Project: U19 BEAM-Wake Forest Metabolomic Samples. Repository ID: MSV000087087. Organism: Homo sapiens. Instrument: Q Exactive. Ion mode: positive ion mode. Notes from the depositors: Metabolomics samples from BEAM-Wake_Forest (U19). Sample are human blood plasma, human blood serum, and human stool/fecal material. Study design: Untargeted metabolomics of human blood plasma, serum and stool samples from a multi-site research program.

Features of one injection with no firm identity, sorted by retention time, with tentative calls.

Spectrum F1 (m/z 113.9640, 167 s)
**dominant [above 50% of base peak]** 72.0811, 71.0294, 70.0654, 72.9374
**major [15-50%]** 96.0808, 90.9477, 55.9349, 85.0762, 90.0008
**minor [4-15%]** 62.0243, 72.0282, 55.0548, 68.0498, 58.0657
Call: Probably not a sample metabolite as such: iron adduct ion, FeC2H4NO+. A better scan would help confirm this.

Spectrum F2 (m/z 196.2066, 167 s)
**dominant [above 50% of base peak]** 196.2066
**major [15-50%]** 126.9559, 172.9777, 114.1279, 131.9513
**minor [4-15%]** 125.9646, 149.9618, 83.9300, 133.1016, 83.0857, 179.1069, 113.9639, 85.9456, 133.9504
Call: Best ion formula, uncertain: C13H26N+. A better scan would help confirm this.

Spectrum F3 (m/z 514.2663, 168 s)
**dominant [above 50% of base peak]** 285.1850 [C19H25O2+]
**major [15-50%]** 239.1797 [C18H23+], 303.1966 [C19H27O3+], 141.0187 [C6H5O4+], 286.1884
**minor [4-15%]** 229.1224 [C15H17O2+], 211.1481 [C16H19+], 107.0857 [C8H11+], 240.1830, 257.1898 [C18H25O+], 401.2130, 497.0742, 498.2192, 357.9707
Call: Likely formula C25H36O10 ([M+NH4]+, ion C25H40NO10+).

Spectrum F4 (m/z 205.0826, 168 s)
**dominant [above 50% of base peak]** 130.0503 [C5H8NO3+]
**major [15-50%]** 188.0710, 60.0449 [C2H6NO+], 160.0759, 128.9510
**minor [4-15%]** 102.0551 [C4H8NO2+], 146.0603, 109.0651, 56.0500 [C3H6N+], 205.0826 [C7H13N2O5+ precursor], 176.9722, 163.9403, 177.0873 [C6H13N2O4+], 118.0654
Call: Best ion formula, uncertain: C7H13N2O5+. This spectrum alone may not be enough to confirm it.
Structure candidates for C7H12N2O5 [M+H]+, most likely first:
  11% O=CN(CCNCC(=O)O)CC(=O)O (in silico)
  6% glycyl-glutamate, NCC(=O)NC(CCC(=O)O)C(=O)O
  83% other

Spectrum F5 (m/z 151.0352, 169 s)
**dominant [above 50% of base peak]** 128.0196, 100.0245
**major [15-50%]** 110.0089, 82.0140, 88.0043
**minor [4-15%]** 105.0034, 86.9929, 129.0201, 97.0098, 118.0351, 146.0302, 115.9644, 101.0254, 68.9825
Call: Probably not a sample metabolite as such: magnesium adduct ion, MgC5H7N2O2+.

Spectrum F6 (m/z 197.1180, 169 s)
**dominant [above 50% of base peak]** 179.1070 [C11H15O2+], 197.1179 [C11H17O3+ precursor], 135.1171 [C10H15+]
**major [15-50%]** 133.1016 [C10H13+], 106.9921, 158.0030, 126.9559, 161.0962 [C11H13O+], 125.0028, 107.0857 [C8H11+]
**minor [4-15%]** 156.9662, 180.1107, 151.1120 [C10H15O+], 93.0699 [C7H9+]
Call: [M+H]+ of C11H16O3, probably Loliolide, CC1(C)CC(O)CC2(C)OC(=O)C=C12.
Structure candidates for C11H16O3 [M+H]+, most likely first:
  71% Loliolide, CC1(C)CC(O)CC2(C)OC(=O)C=C12
  4% 8-hydroxy-5,5-dimethyl-4-oxatricyclo[5.2.1.02,6]decan-3-one, CC1(C)OC(=O)C2C3CC(O)C(C3)C21
  25% other

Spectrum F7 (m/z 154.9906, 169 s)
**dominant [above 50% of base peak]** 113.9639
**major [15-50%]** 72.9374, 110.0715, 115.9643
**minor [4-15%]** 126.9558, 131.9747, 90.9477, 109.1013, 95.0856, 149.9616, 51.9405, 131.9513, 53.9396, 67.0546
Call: Reads as inorganic or metal-containing ion.

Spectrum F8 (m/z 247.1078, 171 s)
**dominant [above 50% of base peak]** 124.0873, 188.0711 [C11H10NO2+]
**major [15-50%]** 159.0918 [C10H11N2+], 201.1028 [C12H13N2O+], 130.0655 [C9H8N+]
**minor [4-15%]** 159.0840, 109.0650 [C7H9O+], 146.0602 [C9H8NO+], 169.0862 [C9H13O3+], 122.0273, 205.0977 [C11H13N2O2+], 187.0871 [C11H11N2O+], 127.1120, 189.0745
Call: Likely formula C13H14N2O3 ([M+H]+, ion C13H15N2O3+). Class: Carboxylic acids and derivatives.
Structure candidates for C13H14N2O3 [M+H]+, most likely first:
  39% N-Acetyltryptophan, CC(=O)NC(Cc1c[nH]c2ccccc12)C(=O)O
  3% CC(=O)C(=O)NCCc1c[nH]c2ccc(O)cc12 (in silico)
  58% other

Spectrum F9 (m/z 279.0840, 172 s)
**dominant [above 50% of base peak]** 279.0830 [C12H16NaO6+ precursor], 261.0735 [C12H14NaO5+]
**major [15-50%]** 204.0440
**minor [4-15%]** 262.0768, 124.0874, 156.0116, 149.0237 [C8H5O3+], 108.0445
**trace [below 4%]** 92.0496, 261.0453, 218.1179, 90.9765
Call: Best ion formula, uncertain: C12H16NaO6+.

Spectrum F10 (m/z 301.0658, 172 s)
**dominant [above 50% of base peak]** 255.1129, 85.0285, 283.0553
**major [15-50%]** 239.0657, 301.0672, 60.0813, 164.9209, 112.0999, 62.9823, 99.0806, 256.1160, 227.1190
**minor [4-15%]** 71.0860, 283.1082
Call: Losses from the precursor: H2O to 283.0553. Low-mass fragments fit 99.0806 C6H11O+, 85.0285 C4H5O2+, 71.0860 C5H11+, 60.0813 C3H10N+.

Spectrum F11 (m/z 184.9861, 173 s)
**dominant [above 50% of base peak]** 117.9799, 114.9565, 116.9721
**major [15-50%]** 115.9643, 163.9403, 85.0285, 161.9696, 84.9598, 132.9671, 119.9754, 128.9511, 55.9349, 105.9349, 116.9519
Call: Reads as inorganic or metal-containing ion.

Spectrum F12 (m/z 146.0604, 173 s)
**dominant [above 50% of base peak]** 118.0653 [C8H8N+]
**major [15-50%]** 146.0604 [C9H8NO+ precursor]
**minor [4-15%]** 100.1122, 119.0688, 99.0441, 81.0337 [C5H5O+], 91.0543 [C7H7+], 130.0503
Call: The ion is C9H8NO+. A better scan would help confirm this.

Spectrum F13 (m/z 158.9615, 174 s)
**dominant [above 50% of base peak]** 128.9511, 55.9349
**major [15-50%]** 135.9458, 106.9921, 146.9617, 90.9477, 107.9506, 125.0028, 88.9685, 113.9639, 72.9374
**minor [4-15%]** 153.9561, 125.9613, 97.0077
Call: Reads as inorganic or metal-containing ion.

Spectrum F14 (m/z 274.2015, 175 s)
**dominant [above 50% of base peak]** 85.0285 [C4H5O2+], 238.1806 [C14H24NO2+], 274.2018 [C14H28NO4+ precursor]
**major [15-50%]** 121.0289 [C7H5O2+], 220.1701 [C14H22NO+], 111.0808 [C7H11O+], 113.0599 [C6H9O2+], 193.1225 [C12H17O2+], 239.1281, 93.0700 [C7H9+], 74.0967 [C4H12N+], 95.0858 [C7H11+], 171.9933, 118.0805
Call: Best ion formula, uncertain: C14H28NO4+.

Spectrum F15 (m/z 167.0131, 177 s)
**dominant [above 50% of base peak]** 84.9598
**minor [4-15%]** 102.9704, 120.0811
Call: Probably not a sample metabolite as such: calcium adduct ion, CaC5H7N2O2+.

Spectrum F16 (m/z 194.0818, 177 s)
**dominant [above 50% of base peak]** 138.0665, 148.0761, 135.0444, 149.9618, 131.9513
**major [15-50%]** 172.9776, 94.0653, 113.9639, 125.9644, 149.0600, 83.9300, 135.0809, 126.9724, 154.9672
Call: Likely formula C10H11NO3 ([M+H]+, ion C10H12NO3+).

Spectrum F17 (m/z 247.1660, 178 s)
**dominant [above 50% of base peak]** 124.0873 [C6H10N3+]
**minor [4-15%]** 147.1169, 109.0650, 193.1229, 169.0861, 175.1122, 211.1338, 229.1440, 125.0908
Call: Best ion formula, uncertain: C12H19N6+. A better scan would help confirm this.

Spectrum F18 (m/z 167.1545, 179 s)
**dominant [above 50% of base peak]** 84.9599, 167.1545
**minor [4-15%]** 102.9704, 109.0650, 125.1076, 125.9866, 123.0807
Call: Best ion formula, uncertain: C10H19N2+. This spectrum alone may not be enough to confirm it. Much of the strong signal is not assigned to this ion.

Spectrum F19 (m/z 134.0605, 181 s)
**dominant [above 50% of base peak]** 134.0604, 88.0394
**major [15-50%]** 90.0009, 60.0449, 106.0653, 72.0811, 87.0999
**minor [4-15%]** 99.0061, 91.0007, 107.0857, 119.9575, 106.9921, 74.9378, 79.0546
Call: Likely formula C8H7NO ([M+H]+, ion C8H8NO+). Much of the strong signal is not assigned to this ion.

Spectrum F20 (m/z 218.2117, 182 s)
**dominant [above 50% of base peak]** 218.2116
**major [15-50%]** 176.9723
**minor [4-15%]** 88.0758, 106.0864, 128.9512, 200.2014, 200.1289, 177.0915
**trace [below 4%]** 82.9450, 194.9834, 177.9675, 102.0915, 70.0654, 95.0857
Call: The ion is C12H28NO2+.

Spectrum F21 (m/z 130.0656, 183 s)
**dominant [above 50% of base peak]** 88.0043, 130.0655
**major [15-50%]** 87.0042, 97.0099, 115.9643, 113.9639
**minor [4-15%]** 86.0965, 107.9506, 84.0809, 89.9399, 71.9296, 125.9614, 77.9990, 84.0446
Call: The ion is C9H8N+. Possibly formed in the source. Much of the strong signal is not assigned to this ion.

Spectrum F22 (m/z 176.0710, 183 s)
**dominant [above 50% of base peak]** 130.0656 [C9H8N+ indolylmethyl (quinolinium)]
**major [15-50%]** 102.0551
**minor [4-15%]** 131.0688, 56.0500 [C3H6N+], 176.0710 [C10H10NO2+ precursor], 128.9511
Call: [M+H]+ of C10H9NO2, probably Indole-3-acetic acid, O=C(O)Cc1c[nH]c2ccccc12. Class: Indoles and derivatives.
Structure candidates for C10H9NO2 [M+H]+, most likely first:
  74% Indole-3-acetic acid, O=C(O)Cc1c[nH]c2ccccc12
  26% other

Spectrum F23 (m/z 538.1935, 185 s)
**dominant [above 50% of base peak]** 221.0812 [C12H13O4+]
**major [15-50%]** 161.0597 [C10H9O2+], 195.0658 [C10H11O4+]
**minor [4-15%]** 175.0758 [C11H11O2+], 222.0845, 345.1773, 121.8395, 215.0728, 141.0186 [C6H5O4+], 181.1705, 139.8490, 121.8951, 81.1119, 117.1396
Call: Best ion formula, uncertain: C25H32NO12+.

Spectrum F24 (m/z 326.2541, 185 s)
**dominant [above 50% of base peak]** 59.0496 [C3H7O+]
**major [15-50%]** 117.0913 [C6H13O2+]
**minor [4-15%]** 309.2270 [C15H33O6+], 175.1334 [C9H19O3+], 257.9804, 98.9842, 60.0529, 57.0340 [C3H5O+], 194.0197
Call: [M+NH4]+ of C15H32O6; best candidate, uncertain: PPG (5), CC(O)COC(C)COC(C)COC(C)COC(C)CO. Class: Organooxygen compounds.
Structure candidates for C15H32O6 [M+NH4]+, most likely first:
  69% PPG (5), CC(O)COC(C)COC(C)COC(C)COC(C)CO
  9% OCCCOCCCOCCCOCCCOCCCO
  3% CC(O)COCC(C)OC(C)COCC(C)OC(C)CO
  19% other

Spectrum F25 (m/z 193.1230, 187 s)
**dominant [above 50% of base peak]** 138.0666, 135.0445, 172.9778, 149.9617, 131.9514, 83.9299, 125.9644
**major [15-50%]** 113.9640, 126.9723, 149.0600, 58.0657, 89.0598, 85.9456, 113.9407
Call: Best ion formula, uncertain: C12H17O2+. A better scan would help confirm this. Much of the strong signal is not assigned to this ion.

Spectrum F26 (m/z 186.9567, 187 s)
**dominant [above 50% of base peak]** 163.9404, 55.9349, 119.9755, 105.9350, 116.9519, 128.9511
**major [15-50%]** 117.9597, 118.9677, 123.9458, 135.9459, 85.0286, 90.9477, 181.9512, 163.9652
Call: Reads as inorganic or metal-containing ion.

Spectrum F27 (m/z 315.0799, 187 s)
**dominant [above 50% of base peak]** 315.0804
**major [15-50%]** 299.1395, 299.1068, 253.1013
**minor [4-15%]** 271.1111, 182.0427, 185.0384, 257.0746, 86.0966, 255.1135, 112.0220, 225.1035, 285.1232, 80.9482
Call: Best ion formula, uncertain: C10H16N2NaO8+. A better scan would help confirm this.

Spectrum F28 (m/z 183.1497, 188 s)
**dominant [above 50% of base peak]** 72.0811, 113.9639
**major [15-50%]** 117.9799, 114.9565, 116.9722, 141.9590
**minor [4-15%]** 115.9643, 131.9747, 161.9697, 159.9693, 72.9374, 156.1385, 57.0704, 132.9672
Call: Likely formula C10H18N2O ([M+H]+, ion C10H19N2O+). Much of the strong signal is not assigned to this ion.

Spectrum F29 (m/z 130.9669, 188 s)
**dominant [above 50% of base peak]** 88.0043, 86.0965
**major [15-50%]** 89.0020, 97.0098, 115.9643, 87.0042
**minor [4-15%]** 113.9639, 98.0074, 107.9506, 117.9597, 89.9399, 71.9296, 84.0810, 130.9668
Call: No annotation.
